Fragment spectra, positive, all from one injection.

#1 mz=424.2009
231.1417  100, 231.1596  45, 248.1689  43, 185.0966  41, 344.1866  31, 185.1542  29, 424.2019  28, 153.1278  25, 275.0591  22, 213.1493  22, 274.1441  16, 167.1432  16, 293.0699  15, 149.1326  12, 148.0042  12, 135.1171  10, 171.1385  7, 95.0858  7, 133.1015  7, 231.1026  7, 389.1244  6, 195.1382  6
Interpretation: Mass differences fit C6H8O6 to 248.1689. Fragments with one fitting formula: 171.1385 C10H19O2+, 167.1432 C11H19O+, 153.1278 C10H17O+, 149.1326 C11H17+, 135.1171 C10H15+, 133.1015 C10H13+, 95.0858 C7H11+. Formula: undetermined. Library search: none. CE 25.

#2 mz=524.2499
348.2176  100 = C20H30NO4+, 366.0953  6, 330.2156  4, 137.0600  4 = C8H9O2+, 365.0915  3, 348.1532  3, 347.2227  2, 329.2115  2, 348.0835  2, 349.0739  1, 312.2039  1
Interpretation: Ion formula probably C26H38NO10+. CE 20.

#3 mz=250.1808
58.0654  100 = C3H8N+, 226.9290  42, 227.9267  19, 194.1260  13, 208.9561  8, 198.9335  8, 227.0772  8, 125.0234  8, 226.9686  7, 224.9282  7, 204.0659  6, 198.9233  5, 244.9393  5, 229.8917  5, 121.0651  5 = C8H9O+, 84.9598  4, 227.8123  4, 166.1229  4 = C10H16NO+ (C5H8O lost), 227.9924  4, 140.0761  4, 215.9730  3, 50.0011  3
Interpretation: [M+H]+ of C15H23NO2; best candidate, uncertain: N,O-Desmethyltramadol, CN(C)CC1CCCCC1(O)c1cccc(O)c1. CE 25.
Structure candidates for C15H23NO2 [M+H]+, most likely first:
- N,O-Desmethyltramadol, CN(C)CC1CCCCC1(O)c1cccc(O)c1: 0.66
- none of these: 0.34

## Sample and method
Organism listed for the study: Homo sapiens
Data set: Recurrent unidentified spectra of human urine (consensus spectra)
